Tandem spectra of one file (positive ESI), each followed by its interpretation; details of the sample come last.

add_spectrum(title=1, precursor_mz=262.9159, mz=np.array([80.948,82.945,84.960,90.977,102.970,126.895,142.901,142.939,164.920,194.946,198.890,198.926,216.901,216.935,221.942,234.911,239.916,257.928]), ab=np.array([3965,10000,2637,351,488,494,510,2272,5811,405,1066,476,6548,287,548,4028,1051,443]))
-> Reads as inorganic or metal-containing ion. RT 0.6 min.

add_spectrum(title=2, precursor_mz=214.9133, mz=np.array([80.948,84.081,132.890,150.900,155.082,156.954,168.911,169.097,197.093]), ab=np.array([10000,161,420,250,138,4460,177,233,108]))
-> Reads as inorganic or metal-containing ion. RT 0.7 min.

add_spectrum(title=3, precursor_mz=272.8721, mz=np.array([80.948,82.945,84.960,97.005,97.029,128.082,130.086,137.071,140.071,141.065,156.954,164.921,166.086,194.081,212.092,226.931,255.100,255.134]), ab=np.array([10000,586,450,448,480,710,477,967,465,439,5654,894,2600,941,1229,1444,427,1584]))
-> Reads as inorganic or metal-containing ion. RT 0.7 min.

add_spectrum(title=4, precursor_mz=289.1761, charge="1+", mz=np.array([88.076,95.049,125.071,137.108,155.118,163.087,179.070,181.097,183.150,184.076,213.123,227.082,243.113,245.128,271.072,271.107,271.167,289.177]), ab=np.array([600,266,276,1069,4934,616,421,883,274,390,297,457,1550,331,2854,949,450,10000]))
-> Fragments with one fitting formula: 155.118 C8H15N2O+, 137.108 C8H13N2+, 125.071 C6H9N2O+, 95.049 C6H7O+, 88.076 C4H10NO+. No confident formula. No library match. RT 2.6 min.

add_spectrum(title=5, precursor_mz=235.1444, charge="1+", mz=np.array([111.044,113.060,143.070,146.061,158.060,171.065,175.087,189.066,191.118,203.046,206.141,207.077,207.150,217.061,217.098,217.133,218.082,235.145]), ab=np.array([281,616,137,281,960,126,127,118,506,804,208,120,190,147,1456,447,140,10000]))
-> Ion formula C13H19N2O2+; adduct and structure open. RT 2.6 min.
Peaks: 235.145 precursor | 217.133 C13H17N2O+ loss of H2O | 207.150 C12H19N2O+ loss of CO | 206.141 C12H18N2O+• | 191.118 C11H15N2O+ loss of C2H4O | 175.087 C10H11N2O+ loss of C3H8O | 158.060 C10H8NO+ loss of C3H11NO | 146.061 C9H8NO+ loss of C4H11NO | 113.060 C6H9O2+ | 111.044 C6H7O2+

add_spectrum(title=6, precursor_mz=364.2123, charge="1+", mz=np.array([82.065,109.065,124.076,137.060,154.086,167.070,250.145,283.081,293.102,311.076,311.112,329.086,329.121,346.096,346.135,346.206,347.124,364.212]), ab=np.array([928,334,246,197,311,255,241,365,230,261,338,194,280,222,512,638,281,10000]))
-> Fragments with one fitting formula: 167.070 C9H11O3+, 154.086 C8H12NO2+, 137.060 C8H9O2+, 124.076 C7H10NO+, 109.065 C7H9O+, 82.065 C5H8N+. No confident formula. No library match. RT 2.8 min.

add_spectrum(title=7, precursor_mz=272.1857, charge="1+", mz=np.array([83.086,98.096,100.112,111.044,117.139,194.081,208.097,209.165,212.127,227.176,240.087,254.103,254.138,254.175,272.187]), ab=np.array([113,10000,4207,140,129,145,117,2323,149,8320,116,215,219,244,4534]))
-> Fragments with one fitting formula: 100.112 C6H14N+, 98.096 C6H12N+. No confident formula. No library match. RT 2.9 min.

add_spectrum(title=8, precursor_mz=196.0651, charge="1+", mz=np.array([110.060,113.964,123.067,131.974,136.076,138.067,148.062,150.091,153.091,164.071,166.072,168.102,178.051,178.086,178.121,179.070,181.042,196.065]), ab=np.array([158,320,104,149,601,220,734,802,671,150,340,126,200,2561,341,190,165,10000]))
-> Likely formula C7H9N5S ([M+H]+, ion C7H10N5S+). RT 3.8 min.

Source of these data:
Source given for the study: environmental samples
Mass spectrometer: Q Exactive
Study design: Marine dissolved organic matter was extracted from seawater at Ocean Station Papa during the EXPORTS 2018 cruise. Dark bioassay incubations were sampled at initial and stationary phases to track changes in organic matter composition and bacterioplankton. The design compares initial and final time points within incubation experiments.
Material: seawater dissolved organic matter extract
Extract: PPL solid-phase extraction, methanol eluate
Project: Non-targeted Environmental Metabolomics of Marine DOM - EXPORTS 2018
